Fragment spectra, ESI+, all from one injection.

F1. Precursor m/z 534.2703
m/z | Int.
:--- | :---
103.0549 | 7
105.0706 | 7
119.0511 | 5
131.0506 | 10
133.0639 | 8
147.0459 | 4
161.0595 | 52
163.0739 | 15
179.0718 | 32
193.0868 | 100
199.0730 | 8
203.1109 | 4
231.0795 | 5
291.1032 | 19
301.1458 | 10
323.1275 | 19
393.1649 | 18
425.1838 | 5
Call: Likely formula C28H36O9 ([M+NH4]+, ion C28H40NO9+). This scan alone may not settle the call. RT 374 s.
Peak assignments: 425.1838: C21H29O9+ | 301.1458: C18H21O4+ | 291.1032: C19H15O3+ | 231.0795: C17H11O+ | 193.0868: C11H13O3+ | 161.0595: C10H9O2+ | 105.0706: C8H9+ | 103.0549: C8H7+

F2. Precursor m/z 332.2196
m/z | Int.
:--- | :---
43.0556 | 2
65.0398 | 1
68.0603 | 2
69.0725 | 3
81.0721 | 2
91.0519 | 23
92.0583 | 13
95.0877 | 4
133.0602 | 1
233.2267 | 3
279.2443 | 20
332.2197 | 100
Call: Composition C18H31NNaO3+; not identified further. Another ion of the same compound would help confirm this. RT 380 s.

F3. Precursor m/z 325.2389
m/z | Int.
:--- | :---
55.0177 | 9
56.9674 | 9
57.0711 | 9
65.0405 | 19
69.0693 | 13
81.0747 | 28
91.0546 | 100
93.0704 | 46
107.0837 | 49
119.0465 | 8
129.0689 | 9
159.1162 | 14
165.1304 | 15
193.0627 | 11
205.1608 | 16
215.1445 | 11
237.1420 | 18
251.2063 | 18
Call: Best ion formula, uncertain: C19H33O4+. This scan alone may not settle the call. Much of the strong signal is not assigned to this ion. RT 377 s.

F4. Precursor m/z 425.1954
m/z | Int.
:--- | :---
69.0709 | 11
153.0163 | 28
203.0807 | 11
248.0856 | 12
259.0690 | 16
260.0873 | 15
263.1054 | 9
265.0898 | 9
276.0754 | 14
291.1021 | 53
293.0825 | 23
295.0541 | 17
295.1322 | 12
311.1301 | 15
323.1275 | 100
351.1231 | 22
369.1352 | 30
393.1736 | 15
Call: Best ion formula, uncertain: C25H29O6+. RT 374 s.
Peak assignments: 369.1352: C21H21O6+ (loss of C4H8) | 351.1231: C21H19O5+ (loss of C4H10O) | 323.1275: C20H19O4+ | 311.1301: C19H19O4+ | 295.1322: C19H19O3+ | 293.0825: C18H13O4+ | 291.1021: C19H15O3+ | 263.1054: C18H15O2+ | 69.0709: C5H9+
Structure candidates for C25H28O6 [M+H]+, most likely first: Sigmoidin A, CC(C)=CCc1cc(C2CC(=O)c3c(O)cc(O)cc3O2)c(CC=C(C)C)c(O)c1O (24%) | not listed (76%)

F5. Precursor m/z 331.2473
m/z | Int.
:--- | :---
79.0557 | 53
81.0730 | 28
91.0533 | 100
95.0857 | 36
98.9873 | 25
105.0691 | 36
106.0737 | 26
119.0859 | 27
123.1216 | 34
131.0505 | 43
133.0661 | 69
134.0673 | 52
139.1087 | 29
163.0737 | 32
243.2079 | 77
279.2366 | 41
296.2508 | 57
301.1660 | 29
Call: Best ion formula, uncertain: C18H35O5+. Another ion of the same compound would help confirm this. Much of the strong signal is not assigned to this ion. RT 377 s.

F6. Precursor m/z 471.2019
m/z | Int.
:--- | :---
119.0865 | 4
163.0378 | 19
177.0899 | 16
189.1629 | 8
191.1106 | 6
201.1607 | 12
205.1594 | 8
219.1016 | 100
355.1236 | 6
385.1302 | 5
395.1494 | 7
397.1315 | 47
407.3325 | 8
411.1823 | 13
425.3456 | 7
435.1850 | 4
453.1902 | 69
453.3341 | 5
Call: Best ion formula, uncertain: C26H31O8+. This scan alone may not settle the call. RT 377 s.
Peak assignments: 453.1902: C26H29O7+ (loss of H2O) | 411.1823: C24H27O6+ (loss of C2H4O2) | 395.1494: C23H23O6+ (loss of C3H8O2) | 385.1302: C21H21O7+ (loss of C5H10O) | 219.1016: C13H15O3+ | 205.1594: C14H21O+ | 189.1629: C14H21+ | 119.0865: C9H11+

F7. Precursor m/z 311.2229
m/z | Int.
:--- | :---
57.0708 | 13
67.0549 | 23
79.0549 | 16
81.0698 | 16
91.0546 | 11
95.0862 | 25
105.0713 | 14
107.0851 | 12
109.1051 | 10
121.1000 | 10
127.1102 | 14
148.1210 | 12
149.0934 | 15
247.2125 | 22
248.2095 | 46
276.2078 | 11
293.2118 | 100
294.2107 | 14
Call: Best ion formula, uncertain: C18H31O4+. RT 380 s.
Peak assignments: 293.2118: C18H29O3+ (loss of H2O) | 276.2078: C18H28O2+• | 107.0851: C8H11+ | 95.0862: C7H11+ | 91.0546: C7H7+ | 81.0698: C6H9+ | 79.0549: C6H7+ | 67.0549: C5H7+ | 57.0708: C4H9+

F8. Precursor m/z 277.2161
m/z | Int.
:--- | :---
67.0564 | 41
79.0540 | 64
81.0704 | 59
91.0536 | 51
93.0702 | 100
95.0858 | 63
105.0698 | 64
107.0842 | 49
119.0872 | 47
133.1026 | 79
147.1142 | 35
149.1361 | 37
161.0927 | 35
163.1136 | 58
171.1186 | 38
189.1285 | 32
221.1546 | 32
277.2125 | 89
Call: Mass differences fit C4H8 to 221.1546. By mass alone: 105.0698 C8H9+, 95.0858 C7H11+, 93.0702 C7H9+, 91.0536 C7H7+, 81.0704 C6H9+, 79.0540 C6H7+. RT 375 s.

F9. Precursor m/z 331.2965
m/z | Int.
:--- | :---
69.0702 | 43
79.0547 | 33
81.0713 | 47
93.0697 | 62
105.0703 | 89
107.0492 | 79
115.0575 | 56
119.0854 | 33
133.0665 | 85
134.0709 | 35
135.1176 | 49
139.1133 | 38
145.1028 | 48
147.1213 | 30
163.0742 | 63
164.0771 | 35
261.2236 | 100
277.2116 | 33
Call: Best ion formula, uncertain: C18H39N2O3+. Another ion of the same compound would help confirm this. RT 381 s.

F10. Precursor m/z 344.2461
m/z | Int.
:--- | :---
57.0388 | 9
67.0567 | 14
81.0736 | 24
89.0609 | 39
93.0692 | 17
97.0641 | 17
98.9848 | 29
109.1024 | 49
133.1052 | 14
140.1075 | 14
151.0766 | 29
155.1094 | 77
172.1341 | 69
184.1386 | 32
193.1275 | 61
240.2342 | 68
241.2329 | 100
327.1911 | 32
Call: By mass alone: 172.1341 C9H18NO2+, 140.1075 C8H14NO+, 109.1024 C8H13+, 89.0609 C4H9O2+. RT 377 s.

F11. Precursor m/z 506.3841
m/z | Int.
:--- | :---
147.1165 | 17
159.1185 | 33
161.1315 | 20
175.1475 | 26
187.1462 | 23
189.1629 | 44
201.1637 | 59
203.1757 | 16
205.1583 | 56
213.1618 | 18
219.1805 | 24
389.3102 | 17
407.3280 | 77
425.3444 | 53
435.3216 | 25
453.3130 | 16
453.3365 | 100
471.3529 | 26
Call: [M+NH4]+ of C30H48O5; probably euscaphic acid, CC1CCC2(C(=O)O)CCC3(C)C(=CCC4C5(C)CC(O)C(O)C(C)(C)C5CCC43C)C2C1(C)O or a near isomer. RT 379 s.
Peak assignments: 453.3365: C30H45O3+ (loss of 2 H2O + NH3) | 425.3444: C29H45O2+ (loss of CH7NO3) | 389.3102: C28H39N+• | 205.1583: C14H21O+ | 201.1637: C15H21+ | 189.1629: C14H21+ | 175.1475: C13H19+ | 147.1165: C11H15+
Structure candidates for C30H48O5 [M+NH4]+, most likely first: euscaphic acid, CC1CCC2(C(=O)O)CCC3(C)C(=CCC4C5(C)CC(O)C(O)C(C)(C)C5CCC43C)C2C1(C)O (9%) | arjunic acid, CC1(C)CCC2(C(=O)O)CCC3(C)C(=CCC4C5(C)CC(O)C(O)C(C)(C)C5CCC43C)C2C1O (5%) | not listed (86%)

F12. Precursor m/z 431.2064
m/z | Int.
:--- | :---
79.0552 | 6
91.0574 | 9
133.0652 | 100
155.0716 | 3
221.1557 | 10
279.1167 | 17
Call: Likely formula C24H30O7 ([M+H]+, ion C24H31O7+). Class: Benzene and substituted derivatives. This scan alone may not settle the call. RT 375 s.
Peak assignments: 133.0652: C9H9O+ | 79.0552: C6H7+

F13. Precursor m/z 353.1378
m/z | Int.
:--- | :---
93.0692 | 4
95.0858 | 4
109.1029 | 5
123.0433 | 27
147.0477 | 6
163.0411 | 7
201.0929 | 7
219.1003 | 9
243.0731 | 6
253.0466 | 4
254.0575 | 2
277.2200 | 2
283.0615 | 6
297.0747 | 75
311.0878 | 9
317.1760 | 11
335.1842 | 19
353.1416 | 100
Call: Mass differences fit C4H8 to 297.0747. By mass alone: 95.0858 C7H11+. RT 375 s.

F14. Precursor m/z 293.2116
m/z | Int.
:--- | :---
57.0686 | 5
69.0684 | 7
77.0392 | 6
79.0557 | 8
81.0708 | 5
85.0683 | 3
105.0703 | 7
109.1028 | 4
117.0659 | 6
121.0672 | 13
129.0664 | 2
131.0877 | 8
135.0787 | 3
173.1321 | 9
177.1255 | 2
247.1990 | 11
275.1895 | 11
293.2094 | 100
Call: Composition C18H29O3+; not identified further. This scan alone may not settle the call. RT 380 s.

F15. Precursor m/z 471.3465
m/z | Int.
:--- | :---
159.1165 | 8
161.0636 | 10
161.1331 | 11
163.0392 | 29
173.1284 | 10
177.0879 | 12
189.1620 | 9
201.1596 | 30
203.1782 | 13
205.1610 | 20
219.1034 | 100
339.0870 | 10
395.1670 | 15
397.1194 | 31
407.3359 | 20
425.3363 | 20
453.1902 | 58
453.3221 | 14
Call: Composition C30H47O4+; not identified further. This scan alone may not settle the call. Much of the strong signal is not assigned to this ion. RT 375 s.

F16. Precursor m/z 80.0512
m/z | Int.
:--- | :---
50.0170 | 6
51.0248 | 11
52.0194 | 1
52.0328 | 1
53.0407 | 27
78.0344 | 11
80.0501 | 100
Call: Composition C5H6N+; not identified further. RT 375 s.

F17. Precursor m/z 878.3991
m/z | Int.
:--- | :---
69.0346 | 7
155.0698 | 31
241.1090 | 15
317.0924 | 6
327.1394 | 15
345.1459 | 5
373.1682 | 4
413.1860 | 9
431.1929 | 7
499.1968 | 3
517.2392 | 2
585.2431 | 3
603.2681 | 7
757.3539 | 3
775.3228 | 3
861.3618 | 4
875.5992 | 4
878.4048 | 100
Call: Best ion formula, uncertain: C40H64NO20+. RT 376 s.
Peak assignments: 878.4048: precursor | 775.3228: C39H51O16+ | 603.2681: C28H43O14+ | 431.1929: C20H31O10+ | 413.1860: C23H27NO6+• | 373.1682: C24H23NO3+• | 327.1394: C23H19O2+ | 241.1090: C12H17O5+ | 155.0698: C8H11O3+ | 69.0346: C4H5O+

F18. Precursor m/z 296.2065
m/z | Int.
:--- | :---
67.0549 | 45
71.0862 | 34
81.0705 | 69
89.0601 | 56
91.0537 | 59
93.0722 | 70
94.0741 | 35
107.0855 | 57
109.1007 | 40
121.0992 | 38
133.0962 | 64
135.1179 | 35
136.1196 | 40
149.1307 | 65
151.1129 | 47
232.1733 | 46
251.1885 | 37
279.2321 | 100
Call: By mass alone: 151.1129 C10H15O+, 135.1179 C10H15+, 91.0537 C7H7+, 89.0601 C4H9O2+, 81.0705 C6H9+, 71.0862 C5H11+, 67.0549 C5H7+. RT 375 s.

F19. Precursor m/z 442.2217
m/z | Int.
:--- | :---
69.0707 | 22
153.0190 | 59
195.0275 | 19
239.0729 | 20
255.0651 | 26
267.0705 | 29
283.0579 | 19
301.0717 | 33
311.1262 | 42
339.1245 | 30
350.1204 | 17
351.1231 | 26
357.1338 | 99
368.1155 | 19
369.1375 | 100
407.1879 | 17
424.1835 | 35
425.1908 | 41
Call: Likely formula C25H28O6 ([M+NH4]+, ion C25H32NO6+). RT 381 s.
Peak assignments: 407.1879: C25H27O5+ (loss of H2O + NH3) | 357.1338: C20H21O6+ (loss of C5H11N) | 339.1245: C20H19O5+ | 311.1262: C19H19O4+ | 301.0717: C16H13O6+ | 255.0651: C15H11O4+ | 153.0190: C7H5O4+ | 69.0707: C5H9+
Structure candidates for C25H28O6 [M+NH4]+, most likely first: Sigmoidin A, CC(C)=CCc1cc(C2CC(=O)c3c(O)cc(O)cc3O2)c(CC=C(C)C)c(O)c1O (18%) | Cathayanon H, CC(C)=CCc1cc(C2Oc3cc(O)cc(O)c3C(=O)C2O)cc(CC=C(C)C)c1O (8%) | not listed (74%)

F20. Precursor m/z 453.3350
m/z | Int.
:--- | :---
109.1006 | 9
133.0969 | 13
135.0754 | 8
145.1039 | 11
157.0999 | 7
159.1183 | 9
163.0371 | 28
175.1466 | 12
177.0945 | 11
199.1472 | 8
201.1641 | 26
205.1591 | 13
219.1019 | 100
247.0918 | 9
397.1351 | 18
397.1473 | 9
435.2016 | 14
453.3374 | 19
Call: Best ion formula, uncertain: C30H45O3+. RT 380 s.
Peak assignments: 453.3374: precursor | 219.1019: C13H15O3+ | 205.1591: C14H21O+ | 201.1641: C15H21+ | 199.1472: C15H19+ | 109.1006: C8H13+

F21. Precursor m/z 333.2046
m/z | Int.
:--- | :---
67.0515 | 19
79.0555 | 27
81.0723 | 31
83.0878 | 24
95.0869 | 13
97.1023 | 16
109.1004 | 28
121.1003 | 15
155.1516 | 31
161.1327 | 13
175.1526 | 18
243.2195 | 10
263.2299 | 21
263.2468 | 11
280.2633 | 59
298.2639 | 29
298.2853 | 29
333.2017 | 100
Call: Best ion formula, uncertain: C18H30NaO4+. Another ion of the same compound would help confirm this. RT 381 s.

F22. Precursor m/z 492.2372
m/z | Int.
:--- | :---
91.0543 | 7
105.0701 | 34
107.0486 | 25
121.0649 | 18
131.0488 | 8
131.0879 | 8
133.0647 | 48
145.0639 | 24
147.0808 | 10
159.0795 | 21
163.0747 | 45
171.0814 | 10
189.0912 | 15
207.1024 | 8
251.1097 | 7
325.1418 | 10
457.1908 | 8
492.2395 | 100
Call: Likely formula C29H30O6 ([M+NH4]+, ion C29H34NO6+). RT 376 s.
Peak assignments: 492.2395: precursor | 325.1418: C20H21O4+ | 207.1024: C12H15O3+ | 189.0912: C12H13O2+ | 171.0814: C12H11O+ | 163.0747: C10H11O2+ | 147.0808: C10H11O+ | 133.0647: C9H9O+ | 131.0488: C9H7O+ | 121.0649: C8H9O+ | 107.0486: C7H7O+ | 105.0701: C8H9+ | 91.0543: C7H7+
Structure candidates for C29H30O6 [M+NH4]+, most likely first: c1ccc(OCC2CO2)c(Cc2cccc(Cc3ccccc3OCC3CO3)c2OCC2CO2)c1 (9%) | CC(c1ccc(OCC2CO2)cc1)(c1ccc(OCC2CO2)cc1)c1ccc(OCC2CO2)cc1 (6%) | c1cc(OCC2CO2)ccc1Cc1ccc(Cc2ccc(OCC3CO3)cc2)c(OCC2CO2)c1 (4%) | not listed (81%)

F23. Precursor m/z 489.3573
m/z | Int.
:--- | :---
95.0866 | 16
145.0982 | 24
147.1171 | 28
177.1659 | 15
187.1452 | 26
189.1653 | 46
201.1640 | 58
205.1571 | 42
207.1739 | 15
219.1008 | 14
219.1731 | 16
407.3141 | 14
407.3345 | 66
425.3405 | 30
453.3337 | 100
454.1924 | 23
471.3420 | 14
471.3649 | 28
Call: Composition C30H49O5+; not identified further. This scan alone may not settle the call. RT 380 s.

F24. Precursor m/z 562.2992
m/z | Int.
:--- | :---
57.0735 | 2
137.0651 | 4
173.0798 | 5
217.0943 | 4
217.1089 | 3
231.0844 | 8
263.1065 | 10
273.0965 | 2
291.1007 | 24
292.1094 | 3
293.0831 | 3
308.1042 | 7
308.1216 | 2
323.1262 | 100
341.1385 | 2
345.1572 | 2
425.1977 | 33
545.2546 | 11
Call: Best ion formula, uncertain: C30H44NO9+. Much of the strong signal is not assigned to this ion. RT 377 s.

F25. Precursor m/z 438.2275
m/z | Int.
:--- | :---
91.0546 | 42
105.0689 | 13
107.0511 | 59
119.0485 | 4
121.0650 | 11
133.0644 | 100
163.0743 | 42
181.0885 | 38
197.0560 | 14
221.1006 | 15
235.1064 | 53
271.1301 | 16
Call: Best ion formula, uncertain: C26H32NO5+. This scan alone may not settle the call. RT 379 s.

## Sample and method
Source given for the study: unidentified soil organisms
Mass spectrometer: TripleTOF 5600
This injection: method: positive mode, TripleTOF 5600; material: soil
Dataset: Nitrogen deposition soil samples
Keywords: untargeted soil metabolomics
Accession: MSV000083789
